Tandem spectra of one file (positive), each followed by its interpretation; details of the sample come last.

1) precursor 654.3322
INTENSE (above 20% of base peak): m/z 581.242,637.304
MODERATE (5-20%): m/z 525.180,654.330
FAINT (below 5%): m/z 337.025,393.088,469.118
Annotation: Ion formula probably C33H54NO8P2+. RT = 2.6 min.
Peak assignments: 654.330 C33H54NO8P2+ (precursor); 637.304 C33H51O8P2+ (NH3 lost); 581.242 C29H43O8P2+ (C4H11N lost); 525.180 C25H35O8P2+
Structure candidates for C33H50O8P2 [M+NH4]+, most likely first: CC(C)(C)c1ccc(OP2(=O)OCC3(CO2)COP(=O)(Oc2ccc(C(C)(C)C)cc2C(C)(C)C)OC3)c(C(C)(C)C)c1 38%; not listed 62%

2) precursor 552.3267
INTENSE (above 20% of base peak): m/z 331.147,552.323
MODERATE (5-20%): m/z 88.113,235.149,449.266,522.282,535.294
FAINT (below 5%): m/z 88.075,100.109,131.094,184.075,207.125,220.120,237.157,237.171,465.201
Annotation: Low-mass fragments fit 88.113 C5H14N+, 88.075 C4H10NO+. RT = 2.4 min

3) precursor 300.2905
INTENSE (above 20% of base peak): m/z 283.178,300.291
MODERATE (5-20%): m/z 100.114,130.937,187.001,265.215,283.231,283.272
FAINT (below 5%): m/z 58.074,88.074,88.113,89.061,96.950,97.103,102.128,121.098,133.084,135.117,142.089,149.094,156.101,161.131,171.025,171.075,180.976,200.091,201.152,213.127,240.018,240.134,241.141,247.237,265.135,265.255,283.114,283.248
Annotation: Ion formula probably C18H38NO2+. RT = 2.4 min

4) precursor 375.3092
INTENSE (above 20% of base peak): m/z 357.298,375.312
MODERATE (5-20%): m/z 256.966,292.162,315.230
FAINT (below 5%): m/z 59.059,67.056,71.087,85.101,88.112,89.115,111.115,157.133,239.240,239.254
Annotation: Neutral losses: H2O to 357.298. Ranked ion formulas (unconfirmed): C21H43O5+ 0.91. Top candidate: [M+H]+ of C21H42O5. RT = 2.5 min

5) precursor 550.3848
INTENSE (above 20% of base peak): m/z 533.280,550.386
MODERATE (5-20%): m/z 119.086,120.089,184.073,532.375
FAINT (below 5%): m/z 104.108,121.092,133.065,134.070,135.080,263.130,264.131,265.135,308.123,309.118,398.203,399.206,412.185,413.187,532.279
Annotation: Composition C28H57NO7P+; not identified further. RT = 2.6 min

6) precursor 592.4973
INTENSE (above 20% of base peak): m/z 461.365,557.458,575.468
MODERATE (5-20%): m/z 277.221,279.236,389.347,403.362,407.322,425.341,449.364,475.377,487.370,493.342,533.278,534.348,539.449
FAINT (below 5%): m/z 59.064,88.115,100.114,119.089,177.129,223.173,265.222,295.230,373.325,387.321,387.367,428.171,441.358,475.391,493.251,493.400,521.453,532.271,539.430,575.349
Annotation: Ion C36H66NO5+, likely [M+NH4]+ of C36H62O5; structure open. RT = 2.5 min.
Peak assignments: 575.468 C36H63O5+ (NH3 lost); 557.458 C36H61O4+ (H2O + NH3 lost); 539.449 C36H59O3+ (2 H2O + NH3 lost); 521.453 C33H61O4+ (C3H5NO lost); 475.377 C30H51O4+; 461.365 C29H49O4+; 449.364 C28H49O4+

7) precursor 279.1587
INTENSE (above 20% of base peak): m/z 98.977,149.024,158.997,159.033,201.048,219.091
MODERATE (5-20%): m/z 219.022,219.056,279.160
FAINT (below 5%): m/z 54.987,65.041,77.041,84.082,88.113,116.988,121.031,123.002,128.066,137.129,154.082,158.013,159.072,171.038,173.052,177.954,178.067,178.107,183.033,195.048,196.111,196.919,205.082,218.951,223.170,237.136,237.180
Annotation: Likely calcium adduct ion: CaC10H27N2O4+. RT = 2.5 min

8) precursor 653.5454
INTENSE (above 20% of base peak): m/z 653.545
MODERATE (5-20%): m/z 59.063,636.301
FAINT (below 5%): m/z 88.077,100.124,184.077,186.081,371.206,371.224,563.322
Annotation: Ion formula probably C38H73N2O6+. Another ion of the same compound would help confirm this. RT = 2.4 min

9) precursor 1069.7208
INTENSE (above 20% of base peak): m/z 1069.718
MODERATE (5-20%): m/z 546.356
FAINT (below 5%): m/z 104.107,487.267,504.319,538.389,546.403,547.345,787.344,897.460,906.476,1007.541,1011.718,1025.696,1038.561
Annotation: Composition C52H108N2NaO14P2+; not identified further. Another ion of the same compound would help confirm this. RT = 2.4 min

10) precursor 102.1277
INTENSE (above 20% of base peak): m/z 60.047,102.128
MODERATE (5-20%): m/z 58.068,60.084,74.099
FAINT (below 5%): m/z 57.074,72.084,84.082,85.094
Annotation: Ion formula probably C6H16N+. RT = 2.6 min

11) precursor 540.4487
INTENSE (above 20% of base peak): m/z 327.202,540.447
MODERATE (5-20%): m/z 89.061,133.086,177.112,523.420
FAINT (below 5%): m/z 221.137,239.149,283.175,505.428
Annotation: Ion C28H62NO8+, likely [M+NH4]+ of C28H58O8; structure open. RT = 2.4 min.
Peak assignments: 540.447 C28H62NO8+ (precursor); 523.420 C28H59O8+ (NH3 lost); 327.202 C14H31O8+
Structure candidates for C28H58O8 [M+NH4]+, most likely first: CCCCCCCCCCCCCCOCCOCCOCCOCCOCCOCCOCCO 26%; CCCCCCCCCCCCC(C)OCCOCCOCCOCCOCCOCCOCCO (in silico) 6%; not listed 68%

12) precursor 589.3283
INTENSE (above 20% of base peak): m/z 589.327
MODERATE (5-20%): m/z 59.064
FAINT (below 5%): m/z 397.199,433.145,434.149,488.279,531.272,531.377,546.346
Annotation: Ion formula probably C35H45N2O6+. Another ion of the same compound would help confirm this. RT = 2.4 min

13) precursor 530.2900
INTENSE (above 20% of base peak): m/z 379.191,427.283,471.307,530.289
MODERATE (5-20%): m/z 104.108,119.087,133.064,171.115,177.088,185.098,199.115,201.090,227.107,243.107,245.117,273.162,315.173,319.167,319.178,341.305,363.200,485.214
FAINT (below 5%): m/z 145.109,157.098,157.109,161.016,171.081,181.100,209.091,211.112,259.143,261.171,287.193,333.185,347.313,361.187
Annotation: Ion formula probably C33H40NO5+. Another ion of the same compound would help confirm this. RT = 2.4 min

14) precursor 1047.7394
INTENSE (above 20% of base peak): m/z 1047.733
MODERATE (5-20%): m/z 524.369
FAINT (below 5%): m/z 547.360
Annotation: Ion formula probably C52H109N2O14P2+. A better scan would help confirm this. RT = 2.4 min

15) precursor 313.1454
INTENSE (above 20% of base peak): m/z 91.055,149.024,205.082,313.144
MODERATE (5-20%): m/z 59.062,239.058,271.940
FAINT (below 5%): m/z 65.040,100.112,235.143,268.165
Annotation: [M+H]+ of C19H20O4; probably Benzyl butyl phthalate, CCCCOC(=O)c1ccccc1C(=O)OCc1ccccc1 or a near isomer. Likely class: Benzene and substituted derivatives. RT = 2.4 min.
Peak assignments: 313.144 C19H21O4+ (precursor); 149.024 C8H5O3+; 91.055 C7H7+; 65.040 C5H5+
Structure candidates for C19H20O4 [M+H]+, most likely first: Benzyl butyl phthalate, CCCCOC(=O)c1ccccc1C(=O)OCc1ccccc1 44%; not listed 56%

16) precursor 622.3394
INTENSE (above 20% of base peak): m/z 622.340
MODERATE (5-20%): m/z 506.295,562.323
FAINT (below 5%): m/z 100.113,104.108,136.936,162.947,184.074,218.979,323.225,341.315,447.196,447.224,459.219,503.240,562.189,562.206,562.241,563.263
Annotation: Low-mass fragments fit 104.108 C5H14NO+, 100.113 C6H14N+. Often a marker: 104.108 (choline); isomers are possible. RT = 2.4 min

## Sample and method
Organism or sample type: Homo sapiens
Study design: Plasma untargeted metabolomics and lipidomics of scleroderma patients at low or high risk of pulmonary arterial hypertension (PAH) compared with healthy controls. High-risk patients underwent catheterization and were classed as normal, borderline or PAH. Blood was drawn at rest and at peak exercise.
Treatment: peak exercise
Method: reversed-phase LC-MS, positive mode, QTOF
Material: plasma
Clinical group: healthy control
Title: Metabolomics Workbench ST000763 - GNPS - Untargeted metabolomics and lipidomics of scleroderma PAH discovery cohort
